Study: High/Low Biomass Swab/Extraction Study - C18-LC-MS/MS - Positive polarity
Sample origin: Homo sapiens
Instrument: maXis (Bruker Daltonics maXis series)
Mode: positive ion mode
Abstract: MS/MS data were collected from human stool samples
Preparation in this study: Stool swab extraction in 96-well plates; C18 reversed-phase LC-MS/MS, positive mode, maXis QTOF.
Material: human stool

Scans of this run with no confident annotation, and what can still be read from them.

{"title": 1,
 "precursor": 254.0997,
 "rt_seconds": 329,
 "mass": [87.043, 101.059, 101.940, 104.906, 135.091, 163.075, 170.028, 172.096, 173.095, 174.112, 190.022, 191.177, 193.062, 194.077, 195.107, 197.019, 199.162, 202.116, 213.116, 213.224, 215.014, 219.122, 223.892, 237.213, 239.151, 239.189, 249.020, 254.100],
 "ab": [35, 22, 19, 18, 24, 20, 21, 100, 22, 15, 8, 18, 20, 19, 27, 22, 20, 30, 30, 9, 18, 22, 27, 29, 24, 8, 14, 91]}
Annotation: Losses from the precursor: C2H4O2 to 194.077. Small ions: 87.043 C4H7O2+.

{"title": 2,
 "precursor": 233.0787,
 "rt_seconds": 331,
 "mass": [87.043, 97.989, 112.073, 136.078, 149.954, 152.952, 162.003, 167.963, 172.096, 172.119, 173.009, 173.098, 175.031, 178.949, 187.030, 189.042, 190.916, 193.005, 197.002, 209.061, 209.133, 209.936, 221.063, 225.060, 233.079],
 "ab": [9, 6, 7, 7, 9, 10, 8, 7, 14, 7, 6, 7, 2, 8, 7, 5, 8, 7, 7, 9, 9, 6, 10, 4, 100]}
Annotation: Tentative composition C11H14NaO4+. This ion alone may not settle the call.

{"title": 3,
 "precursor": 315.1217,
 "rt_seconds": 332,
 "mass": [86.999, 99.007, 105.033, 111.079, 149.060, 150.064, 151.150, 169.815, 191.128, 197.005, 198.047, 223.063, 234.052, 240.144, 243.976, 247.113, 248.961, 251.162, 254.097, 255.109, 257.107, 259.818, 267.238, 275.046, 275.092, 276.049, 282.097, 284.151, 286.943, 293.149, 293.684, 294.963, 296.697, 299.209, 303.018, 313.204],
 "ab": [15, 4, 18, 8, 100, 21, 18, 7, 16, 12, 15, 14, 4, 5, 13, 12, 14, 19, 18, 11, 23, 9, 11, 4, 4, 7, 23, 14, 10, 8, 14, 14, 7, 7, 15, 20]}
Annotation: Tentatively Diethylene glycol dibenzoate, O=C(OCCOCCOC(=O)c1ccccc1)c1ccccc1 or a related isomer (C18H18O5, [M+H]+). Much of the strong signal is not assigned to this ion.

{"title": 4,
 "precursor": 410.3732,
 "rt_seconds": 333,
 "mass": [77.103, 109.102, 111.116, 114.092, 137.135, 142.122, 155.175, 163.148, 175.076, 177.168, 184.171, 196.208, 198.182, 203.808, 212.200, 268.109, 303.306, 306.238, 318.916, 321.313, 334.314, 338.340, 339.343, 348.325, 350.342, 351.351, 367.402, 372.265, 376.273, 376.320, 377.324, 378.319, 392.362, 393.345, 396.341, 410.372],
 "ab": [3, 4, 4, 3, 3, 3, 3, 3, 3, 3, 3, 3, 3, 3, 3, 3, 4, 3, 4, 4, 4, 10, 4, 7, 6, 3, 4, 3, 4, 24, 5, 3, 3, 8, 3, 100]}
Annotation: Losses from the precursor: NH3 to 393.345, H2O to 392.362. Small ions: 163.148 C12H19+, 111.116 C8H15+, 109.102 C8H13+. Candidate ion formulas, none certain: C24H48N3O2+ 0.72. If right, neutral C24H47N3O2, [M+H]+.

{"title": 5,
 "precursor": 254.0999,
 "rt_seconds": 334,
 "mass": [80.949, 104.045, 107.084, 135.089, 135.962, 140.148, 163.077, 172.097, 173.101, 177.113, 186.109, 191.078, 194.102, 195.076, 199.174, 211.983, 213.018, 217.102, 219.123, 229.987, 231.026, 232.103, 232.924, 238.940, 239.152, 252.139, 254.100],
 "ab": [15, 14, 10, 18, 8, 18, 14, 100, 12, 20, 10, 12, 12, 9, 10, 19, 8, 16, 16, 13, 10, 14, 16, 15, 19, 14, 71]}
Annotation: Tentative composition C10H17NNaO5+. This scan alone may not settle the call.

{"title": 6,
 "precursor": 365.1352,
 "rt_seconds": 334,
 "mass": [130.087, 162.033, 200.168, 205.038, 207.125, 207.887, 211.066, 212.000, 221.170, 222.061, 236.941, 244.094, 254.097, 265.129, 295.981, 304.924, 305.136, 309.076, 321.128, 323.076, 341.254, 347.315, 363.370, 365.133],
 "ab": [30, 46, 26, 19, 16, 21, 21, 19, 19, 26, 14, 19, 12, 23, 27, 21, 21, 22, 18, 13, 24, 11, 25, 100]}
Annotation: Tentative composition C20H22NaO5+. This ion alone may not settle the call. Much of the strong signal is not assigned to this ion.

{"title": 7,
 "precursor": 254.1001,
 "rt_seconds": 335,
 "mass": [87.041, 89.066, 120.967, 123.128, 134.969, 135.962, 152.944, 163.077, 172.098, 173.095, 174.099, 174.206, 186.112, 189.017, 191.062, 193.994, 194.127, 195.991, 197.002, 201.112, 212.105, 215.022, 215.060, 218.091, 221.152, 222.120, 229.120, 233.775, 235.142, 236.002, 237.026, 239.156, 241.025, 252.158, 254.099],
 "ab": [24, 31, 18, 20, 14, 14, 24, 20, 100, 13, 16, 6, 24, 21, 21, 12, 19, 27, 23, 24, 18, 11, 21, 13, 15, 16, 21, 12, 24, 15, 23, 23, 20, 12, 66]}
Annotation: Tentative composition C10H17NNaO5+. This scan alone may not settle the call. Much of the strong signal is not assigned to this ion.

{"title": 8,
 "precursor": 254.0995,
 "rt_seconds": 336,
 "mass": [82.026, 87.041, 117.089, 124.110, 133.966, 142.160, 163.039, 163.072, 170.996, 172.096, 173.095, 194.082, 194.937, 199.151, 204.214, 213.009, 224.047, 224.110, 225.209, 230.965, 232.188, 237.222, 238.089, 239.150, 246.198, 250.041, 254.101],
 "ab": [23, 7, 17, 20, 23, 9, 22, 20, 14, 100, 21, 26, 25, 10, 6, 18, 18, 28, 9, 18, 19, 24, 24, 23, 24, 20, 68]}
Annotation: Tentative composition C10H17NNaO5+. This scan alone may not settle the call. Much of the strong signal is not assigned to this ion.

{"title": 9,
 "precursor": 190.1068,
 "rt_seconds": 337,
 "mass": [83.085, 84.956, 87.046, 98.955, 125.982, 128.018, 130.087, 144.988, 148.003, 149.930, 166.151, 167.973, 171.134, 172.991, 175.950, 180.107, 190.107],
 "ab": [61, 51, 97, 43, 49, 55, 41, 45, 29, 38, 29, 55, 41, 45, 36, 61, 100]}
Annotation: Tentative composition C8H16NO4+. This scan alone may not settle the call. Much of the strong signal is not assigned to this ion.

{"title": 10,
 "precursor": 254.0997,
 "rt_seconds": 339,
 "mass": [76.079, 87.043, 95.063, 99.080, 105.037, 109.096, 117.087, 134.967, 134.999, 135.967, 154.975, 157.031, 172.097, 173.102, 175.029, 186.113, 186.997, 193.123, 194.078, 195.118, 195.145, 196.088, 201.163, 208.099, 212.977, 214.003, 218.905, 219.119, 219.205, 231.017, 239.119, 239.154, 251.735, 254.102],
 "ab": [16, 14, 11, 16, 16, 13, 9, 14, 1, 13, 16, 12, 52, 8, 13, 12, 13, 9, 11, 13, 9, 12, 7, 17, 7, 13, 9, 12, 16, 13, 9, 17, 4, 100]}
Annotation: Losses from the precursor: C2H4O2 to 194.078. Tentative composition C10H17NNaO5+. This scan alone may not settle the call. Much of the strong signal is not assigned to this ion.

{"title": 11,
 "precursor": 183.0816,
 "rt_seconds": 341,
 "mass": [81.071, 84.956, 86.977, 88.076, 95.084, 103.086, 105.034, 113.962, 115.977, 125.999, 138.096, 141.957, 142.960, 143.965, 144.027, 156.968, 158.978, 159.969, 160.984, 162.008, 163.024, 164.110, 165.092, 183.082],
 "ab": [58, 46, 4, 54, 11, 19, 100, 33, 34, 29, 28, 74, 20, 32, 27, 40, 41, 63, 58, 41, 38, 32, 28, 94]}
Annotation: Losses from the precursor: C6H6 to 105.034. Small ions: 88.076 C4H10NO+.

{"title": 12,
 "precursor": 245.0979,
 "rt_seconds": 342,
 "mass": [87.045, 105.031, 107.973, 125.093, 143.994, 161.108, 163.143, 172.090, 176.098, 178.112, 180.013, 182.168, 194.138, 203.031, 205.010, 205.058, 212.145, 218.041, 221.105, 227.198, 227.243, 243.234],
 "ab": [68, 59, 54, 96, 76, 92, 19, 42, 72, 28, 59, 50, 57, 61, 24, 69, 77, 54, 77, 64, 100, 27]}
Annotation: Small ions: 87.045 C4H7O2+.

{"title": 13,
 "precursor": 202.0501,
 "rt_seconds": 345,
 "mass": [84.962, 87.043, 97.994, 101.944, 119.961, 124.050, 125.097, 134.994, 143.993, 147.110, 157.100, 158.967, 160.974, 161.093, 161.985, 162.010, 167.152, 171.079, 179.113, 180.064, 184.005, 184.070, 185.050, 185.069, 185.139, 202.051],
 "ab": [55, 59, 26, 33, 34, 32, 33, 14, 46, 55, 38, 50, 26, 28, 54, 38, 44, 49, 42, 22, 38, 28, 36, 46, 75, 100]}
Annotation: No confident match or formula.

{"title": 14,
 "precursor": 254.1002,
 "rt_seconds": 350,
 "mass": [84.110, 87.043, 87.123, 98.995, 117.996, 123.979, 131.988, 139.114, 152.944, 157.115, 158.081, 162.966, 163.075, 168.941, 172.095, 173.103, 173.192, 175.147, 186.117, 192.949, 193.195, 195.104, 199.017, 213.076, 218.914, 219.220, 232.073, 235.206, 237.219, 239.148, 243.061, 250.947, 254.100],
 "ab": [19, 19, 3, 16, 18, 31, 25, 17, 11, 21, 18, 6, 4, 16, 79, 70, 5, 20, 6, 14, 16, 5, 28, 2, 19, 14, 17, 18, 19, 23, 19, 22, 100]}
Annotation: Tentative composition C10H17NNaO5+. This scan alone may not settle the call.

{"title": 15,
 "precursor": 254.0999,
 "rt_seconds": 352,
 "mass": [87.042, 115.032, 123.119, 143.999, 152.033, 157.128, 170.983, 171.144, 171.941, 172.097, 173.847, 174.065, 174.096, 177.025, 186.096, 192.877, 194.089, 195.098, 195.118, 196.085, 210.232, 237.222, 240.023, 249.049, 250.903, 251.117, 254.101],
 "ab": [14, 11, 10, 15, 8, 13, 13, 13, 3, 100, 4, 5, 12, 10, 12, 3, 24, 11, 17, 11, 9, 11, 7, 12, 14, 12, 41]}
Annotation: Tentative composition C10H17NNaO5+. This scan alone may not settle the call.

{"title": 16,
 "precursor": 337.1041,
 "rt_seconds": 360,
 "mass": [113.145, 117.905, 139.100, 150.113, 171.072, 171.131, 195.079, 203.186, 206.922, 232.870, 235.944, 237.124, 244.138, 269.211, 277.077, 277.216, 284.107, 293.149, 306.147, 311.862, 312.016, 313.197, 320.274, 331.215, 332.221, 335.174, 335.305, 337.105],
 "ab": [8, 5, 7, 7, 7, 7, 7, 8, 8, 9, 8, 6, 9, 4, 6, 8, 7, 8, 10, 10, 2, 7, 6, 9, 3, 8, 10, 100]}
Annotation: Tentative composition C18H18NaO5+. This ion alone may not settle the call.
